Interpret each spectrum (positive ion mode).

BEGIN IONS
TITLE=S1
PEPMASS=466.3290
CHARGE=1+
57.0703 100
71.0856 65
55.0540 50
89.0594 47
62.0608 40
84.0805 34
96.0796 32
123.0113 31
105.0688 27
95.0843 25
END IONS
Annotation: Tentative composition C23H49NO6P+. tR 260 s.
Fragment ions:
- 55.0540: C4H7+
- 57.0703: C4H9+
- 62.0608: C2H8NO+
- 71.0856: C5H11+
- 84.0805: C5H10N+
- 95.0843: C7H11+
- 96.0796: C6H10N+
- 105.0688: C8H9+

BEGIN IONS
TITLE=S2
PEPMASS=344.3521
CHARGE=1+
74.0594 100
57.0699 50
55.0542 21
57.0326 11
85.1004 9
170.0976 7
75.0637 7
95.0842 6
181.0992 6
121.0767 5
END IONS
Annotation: Ion C21H46NO2+, likely [M+H]+ of C21H45NO2; structure open. tR 265 s.
Fragment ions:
- 55.0542: C4H7+
- 57.0326: C3H5O+
- 57.0699: C4H9+
- 74.0594: C3H8NO+
- 85.1004: C6H13+
- 95.0842: C7H11+

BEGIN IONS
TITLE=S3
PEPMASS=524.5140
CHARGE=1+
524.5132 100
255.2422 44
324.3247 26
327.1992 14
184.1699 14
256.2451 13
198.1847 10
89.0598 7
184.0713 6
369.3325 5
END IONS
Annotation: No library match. Formula: undetermined. Small ions: 89.0598 C4H9O2+. Often a marker: 89.0598 (polyethylene glycol unit); isomers are possible. tR 277 s.

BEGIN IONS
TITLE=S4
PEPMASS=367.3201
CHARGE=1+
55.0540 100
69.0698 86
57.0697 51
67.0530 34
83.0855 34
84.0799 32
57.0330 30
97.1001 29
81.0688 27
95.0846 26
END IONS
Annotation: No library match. Formula: undetermined. Small ions: 97.1001 C7H13+, 95.0846 C7H11+, 84.0799 C5H10N+, 83.0855 C6H11+, 81.0688 C6H9+, 69.0698 C5H9+, 57.0697 C4H9+, 57.0330 C3H5O+, 55.0540 C4H7+. Often a marker: 84.0799 (lysine or pipecolate immonium); isomers are possible. tR 262 s.

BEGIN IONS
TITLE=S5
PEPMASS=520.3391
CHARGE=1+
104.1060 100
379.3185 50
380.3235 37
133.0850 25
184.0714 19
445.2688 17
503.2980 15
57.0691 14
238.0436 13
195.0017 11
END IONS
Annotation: Tentative composition C26H51NO7P+. tR 264 s.
Fragment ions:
- 57.0691: C4H9+
- 104.1060: C5H14NO+
- 184.0714: C9H12O4+•
- 379.3185: C24H43O3+
- 445.2688: C23H42O6P+

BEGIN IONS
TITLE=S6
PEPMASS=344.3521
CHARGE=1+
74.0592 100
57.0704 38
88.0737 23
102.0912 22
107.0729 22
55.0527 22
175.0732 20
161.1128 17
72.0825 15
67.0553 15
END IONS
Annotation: Tentative composition C21H46NO2+. tR 259 s.

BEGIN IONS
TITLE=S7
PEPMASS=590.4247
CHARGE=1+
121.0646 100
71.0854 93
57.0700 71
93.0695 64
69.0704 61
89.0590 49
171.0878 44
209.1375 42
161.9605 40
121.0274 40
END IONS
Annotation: Ion formula C31H60NO9+; adduct and structure open. This scan alone may not settle the call. tR 257 s.
Fragment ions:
- 57.0700: C4H9+
- 69.0704: C5H9+
- 71.0854: C5H11+
- 93.0695: C7H9+
- 121.0274: C7H5O2+
- 121.0646: C8H9O+
- 209.1375: C9H21O5+

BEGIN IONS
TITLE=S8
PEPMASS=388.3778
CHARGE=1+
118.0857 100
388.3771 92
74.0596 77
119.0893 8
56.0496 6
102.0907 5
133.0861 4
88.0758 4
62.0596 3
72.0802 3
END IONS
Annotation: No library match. Formula candidates: C23H50NO3+ (score 0.76, explains 71%). Top candidate: [M+H]+ of C23H49NO3. If C23H50NO3+: assigned ions: 118.0857 C5H12NO2+, 102.0907 C5H12NO+, 88.0758 C4H10NO+, 74.0596 C3H8NO+, 56.0496 C3H6N+. tR 269 s.

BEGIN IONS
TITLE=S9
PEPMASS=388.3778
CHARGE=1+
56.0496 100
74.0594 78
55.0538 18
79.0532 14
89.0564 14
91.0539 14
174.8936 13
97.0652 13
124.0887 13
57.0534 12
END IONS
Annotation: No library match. Formula candidates: C23H50NO3+ (score 0.53, explains 59%). Top candidate: [M+H]+ of C23H49NO3. If C23H50NO3+: fragment formulas: 97.0652 C6H9O+, 91.0539 C7H7+, 79.0532 C6H7+, 74.0594 C3H8NO+, 56.0496 C3H6N+, 55.0538 C4H7+. tR 261 s.

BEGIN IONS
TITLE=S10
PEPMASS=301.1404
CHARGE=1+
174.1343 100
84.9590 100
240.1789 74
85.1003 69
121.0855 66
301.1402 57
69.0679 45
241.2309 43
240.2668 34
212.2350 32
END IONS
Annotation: Tentative composition C16H22NaO4+. This scan alone may not settle the call. Some main peaks are unassigned, so the spectrum may be mixed. tR 255 s.

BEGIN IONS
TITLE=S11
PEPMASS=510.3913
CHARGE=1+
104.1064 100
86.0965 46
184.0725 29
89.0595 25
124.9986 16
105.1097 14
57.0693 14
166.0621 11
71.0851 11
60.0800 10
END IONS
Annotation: Ion C26H57NO6P+, likely [M+H]+ of C26H56NO6P; structure open. Likely class: Glycerophospholipids. tR 275 s.
Fragment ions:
- 57.0693: C4H9+
- 60.0800: C3H10N+
- 71.0851: C5H11+
- 86.0965: C5H12N+
- 104.1064: C5H14NO+
- 124.9986: C2H6O4P+
- 166.0621: C5H13NO3P+
- 184.0725: C5H15NO4P+

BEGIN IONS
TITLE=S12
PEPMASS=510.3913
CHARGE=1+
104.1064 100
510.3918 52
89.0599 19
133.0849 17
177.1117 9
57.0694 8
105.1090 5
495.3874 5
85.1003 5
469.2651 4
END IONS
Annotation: Ion C26H57NO6P+, likely [M+H]+ of C26H56NO6P; structure open. Likely class: Glycerophospholipids. tR 272 s.
Fragment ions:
- 57.0694: C4H9+
- 85.1003: C6H13+
- 104.1064: C5H14NO+
- 510.3918: C26H57NO6P+ (precursor)

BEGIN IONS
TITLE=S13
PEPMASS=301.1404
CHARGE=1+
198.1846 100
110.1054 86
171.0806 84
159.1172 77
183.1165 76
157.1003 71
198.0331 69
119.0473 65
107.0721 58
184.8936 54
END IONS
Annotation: Ion formula C16H22NaO4+; adduct and structure open. This scan alone may not settle the call. tR 255 s.

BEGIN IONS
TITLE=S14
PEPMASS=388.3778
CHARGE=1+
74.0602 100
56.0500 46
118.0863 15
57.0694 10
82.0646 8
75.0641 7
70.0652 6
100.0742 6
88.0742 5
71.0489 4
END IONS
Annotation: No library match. Formula candidates: C23H50NO3+ (score 0.73, explains 76%). Top candidate: [M+H]+ of C23H49NO3. If C23H50NO3+: peaks explained: 118.0863 C5H12NO2+, 82.0646 C5H8N+, 74.0602 C3H8NO+, 70.0652 C4H8N+, 57.0694 C4H9+, 56.0500 C3H6N+. tR 267 s.

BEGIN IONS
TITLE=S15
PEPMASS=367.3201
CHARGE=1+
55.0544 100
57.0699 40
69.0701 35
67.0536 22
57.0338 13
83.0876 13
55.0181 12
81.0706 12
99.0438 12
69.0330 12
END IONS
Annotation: Tentative composition C23H43O3+. tR 262 s.
Fragment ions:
- 55.0181: C3H3O+
- 55.0544: C4H7+
- 57.0338: C3H5O+
- 57.0699: C4H9+
- 67.0536: C5H7+
- 69.0330: C4H5O+
- 69.0701: C5H9+
- 99.0438: C5H7O2+

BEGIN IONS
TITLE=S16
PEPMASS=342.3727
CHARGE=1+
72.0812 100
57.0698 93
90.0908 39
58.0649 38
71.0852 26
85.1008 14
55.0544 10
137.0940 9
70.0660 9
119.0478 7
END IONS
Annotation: [M]+ of C22H48NO; a weak lead is 2-hydroxyethyl-dimethyl-octadecylazanium, CCCCCCCCCCCCCCCCCC[N+](C)(C)CCO or something close to it. Likely class: Organonitrogen compounds. tR 256 s.
Fragment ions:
- 55.0544: C4H7+
- 57.0698: C4H9+
- 58.0649: C3H8N+
- 71.0852: C5H11+
- 72.0812: C4H10N+
- 85.1008: C6H13+
- 90.0908: C4H12NO+
Ranked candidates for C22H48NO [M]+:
- 64% 2-hydroxyethyl-dimethyl-octadecylazanium, CCCCCCCCCCCCCCCCCC[N+](C)(C)CCO
- 36% other

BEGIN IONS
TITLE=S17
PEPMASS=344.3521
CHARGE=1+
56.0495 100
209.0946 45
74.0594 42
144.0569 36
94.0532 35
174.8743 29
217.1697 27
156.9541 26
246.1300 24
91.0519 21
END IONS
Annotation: Ion formula C21H46NO2+; adduct and structure open. This scan alone may not settle the call. Some main peaks are unassigned, so the spectrum may be mixed. tR 259 s.

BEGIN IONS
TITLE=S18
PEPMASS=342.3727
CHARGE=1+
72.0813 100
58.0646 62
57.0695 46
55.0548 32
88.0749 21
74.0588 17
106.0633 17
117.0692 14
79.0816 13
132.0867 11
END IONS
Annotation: Tentative composition C22H48NO+. This scan alone may not settle the call. tR 257 s.
Fragment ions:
- 55.0548: C4H7+
- 57.0695: C4H9+
- 58.0646: C3H8N+
- 72.0813: C4H10N+
- 74.0588: C3H8NO+
- 88.0749: C4H10NO+
Ranked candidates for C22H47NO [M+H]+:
- 25% 2-(didecylamino)ethanol, CCCCCCCCCCN(CCO)CCCCCCCCCC
- 75% other

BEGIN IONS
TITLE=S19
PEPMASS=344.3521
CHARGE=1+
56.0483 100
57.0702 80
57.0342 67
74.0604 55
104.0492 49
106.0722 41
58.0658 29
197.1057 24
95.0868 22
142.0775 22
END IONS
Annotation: Tentative composition C21H46NO2+. This scan alone may not settle the call. tR 265 s.
Fragment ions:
- 56.0483: C3H6N+
- 57.0342: C3H5O+
- 57.0702: C4H9+
- 58.0658: C3H8N+
- 74.0604: C3H8NO+

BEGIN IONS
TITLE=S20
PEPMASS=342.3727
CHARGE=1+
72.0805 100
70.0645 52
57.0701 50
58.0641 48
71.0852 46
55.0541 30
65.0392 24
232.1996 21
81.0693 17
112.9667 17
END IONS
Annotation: Tentative composition C22H48NO+. This scan alone may not settle the call. tR 256 s.
Fragment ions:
- 55.0541: C4H7+
- 57.0701: C4H9+
- 58.0641: C3H8N+
- 70.0645: C4H8N+
- 71.0852: C5H11+
- 72.0805: C4H10N+
- 81.0693: C6H9+
Ranked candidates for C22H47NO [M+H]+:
- 25% 2-(didecylamino)ethanol, CCCCCCCCCCN(CCO)CCCCCCCCCC
- 75% other

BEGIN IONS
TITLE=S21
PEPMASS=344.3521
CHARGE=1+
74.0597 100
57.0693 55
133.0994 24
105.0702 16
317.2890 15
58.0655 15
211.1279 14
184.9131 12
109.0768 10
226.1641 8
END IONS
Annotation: Tentative composition C21H46NO2+. tR 269 s.
Fragment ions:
- 57.0693: C4H9+
- 58.0655: C3H8N+
- 74.0597: C3H8NO+

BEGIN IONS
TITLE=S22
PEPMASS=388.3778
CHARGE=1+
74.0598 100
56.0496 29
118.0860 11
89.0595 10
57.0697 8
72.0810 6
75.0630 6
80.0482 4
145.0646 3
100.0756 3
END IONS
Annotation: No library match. Formula candidates: C23H50NO3+ (score 0.69, explains 72%). Top candidate: [M+H]+ of C23H49NO3. If C23H50NO3+: peaks explained: 118.0860 C5H12NO2+, 80.0482 C5H6N+, 74.0598 C3H8NO+, 72.0810 C4H10N+, 57.0697 C4H9+, 56.0496 C3H6N+. tR 270 s.

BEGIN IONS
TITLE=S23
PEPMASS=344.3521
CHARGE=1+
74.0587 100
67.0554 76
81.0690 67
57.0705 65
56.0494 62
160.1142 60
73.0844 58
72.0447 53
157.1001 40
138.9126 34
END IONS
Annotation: Ion formula C21H46NO2+; adduct and structure open. This scan alone may not settle the call. tR 259 s.

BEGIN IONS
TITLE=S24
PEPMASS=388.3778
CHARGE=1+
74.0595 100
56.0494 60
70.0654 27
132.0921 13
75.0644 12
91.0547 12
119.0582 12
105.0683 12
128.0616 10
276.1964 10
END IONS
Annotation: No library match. Formula candidates: C23H50NO3+ (score 0.54, explains 55%). Top candidate: [M+H]+ of C23H49NO3. If C23H50NO3+: fragments: 91.0547 C7H7+, 74.0595 C3H8NO+, 70.0654 C4H8N+, 56.0494 C3H6N+. tR 271 s.

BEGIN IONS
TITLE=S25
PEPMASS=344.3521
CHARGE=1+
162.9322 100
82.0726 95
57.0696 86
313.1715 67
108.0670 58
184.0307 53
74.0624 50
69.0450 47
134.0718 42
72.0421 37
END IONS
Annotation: Ion formula C21H46NO2+; adduct and structure open. This scan alone may not settle the call. Some main peaks are unassigned, so the spectrum may be mixed. tR 261 s.

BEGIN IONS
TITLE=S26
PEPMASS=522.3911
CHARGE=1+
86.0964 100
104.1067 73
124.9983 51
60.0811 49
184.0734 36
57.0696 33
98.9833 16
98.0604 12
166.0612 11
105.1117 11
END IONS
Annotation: Likely the lipid LPC O-19:1 (C27H56NO6P, [M+H]+). tR 264 s.
Fragment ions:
- 57.0696: C4H9+
- 60.0811: C3H10N+
- 86.0964: C5H12N+
- 98.0604: C5H8NO+
- 98.9833: H4O4P+
- 104.1067: C5H14NO+
- 166.0612: C5H13NO3P+
- 184.0734: C5H15NO4P+

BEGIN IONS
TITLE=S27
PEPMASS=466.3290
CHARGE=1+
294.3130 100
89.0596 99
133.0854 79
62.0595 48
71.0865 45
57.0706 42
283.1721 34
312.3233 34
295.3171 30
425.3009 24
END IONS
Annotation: Tentative composition C23H49NO6P+. tR 260 s.
Fragment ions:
- 57.0706: C4H9+
- 62.0595: C2H8NO+
- 294.3130: C20H40N+
- 312.3233: C20H42NO+
- 425.3009: C21H46O6P+

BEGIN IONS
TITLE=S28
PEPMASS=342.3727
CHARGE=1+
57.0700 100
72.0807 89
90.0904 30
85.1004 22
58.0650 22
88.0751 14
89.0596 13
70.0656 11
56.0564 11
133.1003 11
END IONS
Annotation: Tentative composition C22H48NO+. tR 257 s.
Fragment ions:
- 57.0700: C4H9+
- 58.0650: C3H8N+
- 70.0656: C4H8N+
- 72.0807: C4H10N+
- 85.1004: C6H13+
- 88.0751: C4H10NO+
- 90.0904: C4H12NO+

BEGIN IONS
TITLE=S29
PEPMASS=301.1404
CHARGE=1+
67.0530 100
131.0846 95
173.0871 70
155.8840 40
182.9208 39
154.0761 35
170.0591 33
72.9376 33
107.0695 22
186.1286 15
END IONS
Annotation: Tentative composition C16H22NaO4+. This scan alone may not settle the call. tR 255 s.
Fragment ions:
- 67.0530: C5H7+
- 107.0695: C4H11O3+
- 131.0846: C10H11+
- 154.0761: C12H10+•

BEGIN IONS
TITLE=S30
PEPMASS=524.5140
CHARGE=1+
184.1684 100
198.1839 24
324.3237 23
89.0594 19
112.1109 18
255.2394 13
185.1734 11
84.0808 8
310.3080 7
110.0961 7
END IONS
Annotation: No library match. Formula candidates: C32H66N3O2+ (score 0.12, explains 73%). Small ions: 112.1109 C7H14N+, 110.0961 C7H12N+, 89.0594 C4H9O2+, 84.0808 C5H10N+. Often a marker: 89.0594 (polyethylene glycol unit); isomers are possible. tR 276 s.

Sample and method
Organism or sample type: Tunicata
Mass spectrometer: 6545 Q-TOF LC/MS
Preparation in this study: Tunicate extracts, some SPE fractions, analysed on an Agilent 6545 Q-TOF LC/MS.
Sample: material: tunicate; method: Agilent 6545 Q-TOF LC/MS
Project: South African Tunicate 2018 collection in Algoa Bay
